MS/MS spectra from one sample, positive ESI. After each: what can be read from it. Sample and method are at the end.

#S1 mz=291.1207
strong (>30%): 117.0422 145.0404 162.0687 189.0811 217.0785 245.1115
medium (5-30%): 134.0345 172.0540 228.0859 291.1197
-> No confident match or formula. RT = 57 s

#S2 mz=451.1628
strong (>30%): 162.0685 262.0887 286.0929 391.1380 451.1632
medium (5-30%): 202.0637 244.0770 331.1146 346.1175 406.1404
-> Reads as calcium adduct ion (CaC17H30N3O7Na+). Confidence 0.63. RT = 99 s

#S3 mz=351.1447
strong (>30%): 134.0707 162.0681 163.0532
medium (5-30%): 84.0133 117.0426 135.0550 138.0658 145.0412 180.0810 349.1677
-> Fragments with one fitting formula: 138.0658 C6H8N3O+, 134.0707 C7H8N3+. RT = 148 s

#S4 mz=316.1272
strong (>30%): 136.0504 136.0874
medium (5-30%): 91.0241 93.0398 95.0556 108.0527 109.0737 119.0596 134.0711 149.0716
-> Fragments with one fitting formula: 134.0711 C7H8N3+, 119.0596 C7H7N2+. RT = 204 s

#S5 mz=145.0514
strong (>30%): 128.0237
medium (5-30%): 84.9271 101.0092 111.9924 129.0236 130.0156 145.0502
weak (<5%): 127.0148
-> Precursor loses NH3 to 128.0237. Tentative formulas, best first: C7H5N4+, score 0.93. The first would be C7H4N4 as [M+H]+. RT = 86 s

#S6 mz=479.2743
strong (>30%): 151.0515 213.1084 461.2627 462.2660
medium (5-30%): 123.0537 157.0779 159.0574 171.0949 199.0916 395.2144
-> Precursor loses H2O to 461.2627. RT = 253 s

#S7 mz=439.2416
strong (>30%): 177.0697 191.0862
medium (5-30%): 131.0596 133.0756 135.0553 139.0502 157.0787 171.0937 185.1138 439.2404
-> Fragments with one fitting formula: 139.0502 C6H7N2O2+, 133.0756 C8H9N2+, 131.0596 C8H7N2+. RT = 237 s

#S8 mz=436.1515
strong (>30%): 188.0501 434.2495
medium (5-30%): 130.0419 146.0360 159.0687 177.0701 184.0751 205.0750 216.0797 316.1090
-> Not annotated. RT = 200 s

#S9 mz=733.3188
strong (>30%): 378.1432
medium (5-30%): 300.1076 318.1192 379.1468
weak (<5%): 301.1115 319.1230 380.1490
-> Tentative formulas, best first: C36H49N2O14+, score 0.09. RT = 180 s

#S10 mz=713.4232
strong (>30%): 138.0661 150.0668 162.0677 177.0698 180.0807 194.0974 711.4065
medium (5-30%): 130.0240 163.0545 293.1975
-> Fragments with one fitting formula: 138.0661 C6H8N3O+. RT = 232 s

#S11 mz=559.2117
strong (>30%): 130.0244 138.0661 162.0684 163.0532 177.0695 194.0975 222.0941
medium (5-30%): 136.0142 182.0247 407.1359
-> Fragments with one fitting formula: 138.0661 C6H8N3O+. RT = 191 s

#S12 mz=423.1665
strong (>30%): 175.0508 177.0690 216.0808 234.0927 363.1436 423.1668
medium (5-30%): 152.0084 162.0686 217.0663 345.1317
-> Precursor loses C2H4O2 to 363.1436. RT = 136 s

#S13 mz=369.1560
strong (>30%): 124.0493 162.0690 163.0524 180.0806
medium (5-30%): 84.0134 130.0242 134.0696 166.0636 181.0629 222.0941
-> Unassigned. RT = 102 s

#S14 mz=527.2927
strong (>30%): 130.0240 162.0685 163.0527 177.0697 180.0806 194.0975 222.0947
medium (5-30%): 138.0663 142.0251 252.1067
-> No annotation. RT = 211 s

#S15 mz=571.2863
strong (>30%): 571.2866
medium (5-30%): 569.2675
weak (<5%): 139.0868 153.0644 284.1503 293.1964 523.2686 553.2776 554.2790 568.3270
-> Fragments with one fitting formula: 139.0868 C7H11N2O+. RT = 235 s

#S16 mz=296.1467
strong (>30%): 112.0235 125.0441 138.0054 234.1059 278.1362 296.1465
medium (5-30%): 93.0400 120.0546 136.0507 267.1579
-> Precursor loses H2O to 278.1362. RT = 159 s

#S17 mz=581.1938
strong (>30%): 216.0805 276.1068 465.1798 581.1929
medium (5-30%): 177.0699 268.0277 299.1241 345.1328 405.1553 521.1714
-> Precursor loses C2H4O2 to 521.1714. RT = 190 s

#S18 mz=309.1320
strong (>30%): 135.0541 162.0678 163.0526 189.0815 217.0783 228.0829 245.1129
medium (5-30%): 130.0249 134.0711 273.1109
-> Precursor loses 2 H2O to 273.1109. Fragments with one fitting formula: 134.0711 C7H8N3+. RT = 51 s

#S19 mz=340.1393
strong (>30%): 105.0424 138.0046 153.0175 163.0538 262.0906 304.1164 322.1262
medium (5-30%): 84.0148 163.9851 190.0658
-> Precursor loses 2 H2O to 304.1164, C6H6 to 262.0906. RT = 168 s

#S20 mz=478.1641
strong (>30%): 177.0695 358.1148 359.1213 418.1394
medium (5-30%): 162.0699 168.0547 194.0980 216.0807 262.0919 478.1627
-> No confident match or formula. RT = 203 s

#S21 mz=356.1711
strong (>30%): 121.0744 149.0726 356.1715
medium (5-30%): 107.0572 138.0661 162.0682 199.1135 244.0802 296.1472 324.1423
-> Fragments with one fitting formula: 138.0661 C6H8N3O+. RT = 172 s

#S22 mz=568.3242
strong (>30%): 550.3143 [C31H45NNaO6+] 568.3246 [C31H47NNaO7+ (precursor)]
medium (5-30%): 532.3041 533.3063 551.3170
weak (<5%): 176.0854 258.1330 [C12H20NO5+] 458.2625 476.2738 552.3215
-> Ion formula probably C31H47NNaO7+. Confidence 0.58. RT = 244 s

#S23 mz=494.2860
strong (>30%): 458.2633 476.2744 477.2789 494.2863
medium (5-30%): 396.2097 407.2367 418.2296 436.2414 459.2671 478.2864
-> Precursor loses H2O to 476.2744, 2 H2O to 458.2633. RT = 233 s

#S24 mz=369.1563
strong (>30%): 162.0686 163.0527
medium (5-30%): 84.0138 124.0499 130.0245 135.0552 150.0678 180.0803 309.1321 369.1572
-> Fragments with one fitting formula: 124.0499 C5H6N3O+. RT = 145 s

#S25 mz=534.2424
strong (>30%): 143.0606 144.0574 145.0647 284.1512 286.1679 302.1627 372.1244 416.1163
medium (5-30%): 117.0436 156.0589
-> Fragments with one fitting formula: 143.0606 C9H7N2+. RT = 203 s

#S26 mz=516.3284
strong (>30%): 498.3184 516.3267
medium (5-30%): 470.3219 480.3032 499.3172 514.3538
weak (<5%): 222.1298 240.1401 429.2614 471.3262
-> Precursor loses H2O to 498.3184, CH2O2 to 470.3219. RT = 223 s

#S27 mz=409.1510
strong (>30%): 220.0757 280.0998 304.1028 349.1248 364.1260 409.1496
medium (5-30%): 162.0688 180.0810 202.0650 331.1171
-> Tentative formulas, best first: C20H24F2N2O3P+, score 0.82. The first would be C20H23F2N2O3P as [M+H]+. RT = 44 s

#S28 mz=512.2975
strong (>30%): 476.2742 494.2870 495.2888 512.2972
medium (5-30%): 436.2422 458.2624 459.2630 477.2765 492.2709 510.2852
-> Precursor loses H2O to 494.2870, 2 H2O to 476.2742. RT = 233 s

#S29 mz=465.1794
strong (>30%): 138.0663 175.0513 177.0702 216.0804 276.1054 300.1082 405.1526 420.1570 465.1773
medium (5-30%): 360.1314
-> Precursor loses CH3NO to 420.1570. RT = 178 s

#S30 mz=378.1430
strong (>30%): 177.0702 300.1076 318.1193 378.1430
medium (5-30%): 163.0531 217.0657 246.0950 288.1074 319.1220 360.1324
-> Precursor loses H2O to 360.1324. RT = 167 s

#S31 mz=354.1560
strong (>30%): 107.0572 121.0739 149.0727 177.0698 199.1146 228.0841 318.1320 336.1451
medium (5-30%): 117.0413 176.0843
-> Ion formula probably C17H24NO7+. RT = 188 s

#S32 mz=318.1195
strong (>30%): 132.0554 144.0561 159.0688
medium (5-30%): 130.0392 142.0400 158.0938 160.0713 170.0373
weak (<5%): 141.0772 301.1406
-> Fragments with one fitting formula: 132.0554 C7H6N3+, 130.0392 C7H4N3+. RT = 176 s

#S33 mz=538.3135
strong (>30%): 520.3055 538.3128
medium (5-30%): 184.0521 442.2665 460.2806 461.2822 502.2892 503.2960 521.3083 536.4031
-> Precursor loses 2 H2O to 502.2892. RT = 242 s

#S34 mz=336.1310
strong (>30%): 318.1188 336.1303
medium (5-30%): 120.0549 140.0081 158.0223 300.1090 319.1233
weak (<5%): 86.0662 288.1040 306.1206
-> Precursor loses H2O to 318.1188, 2 H2O to 300.1090. Tentative formulas, best first: C14H18N5O5+, score 0.74. The first would be C14H17N5O5 as [M+H]+. If C14H18N5O5+: fragment formulas: 318.1188 C14H16N5O4+, 306.1206 C13H16N5O4+, 300.1090 C14H14N5O3+, 140.0081 C4H2N3O3+, 120.0549 C6H6N3+. RT = 130 s

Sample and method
Organism or sample type: Tricholoma inamoenum
MS platform: impact HD
Study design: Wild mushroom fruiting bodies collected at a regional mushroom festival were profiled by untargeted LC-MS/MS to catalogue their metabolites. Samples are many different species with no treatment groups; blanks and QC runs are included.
Material: mushroom fruiting body tissue
Extract: methanol
Setting: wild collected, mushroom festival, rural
Data set: Mount Pisgah Mushrooms 2019 Samples
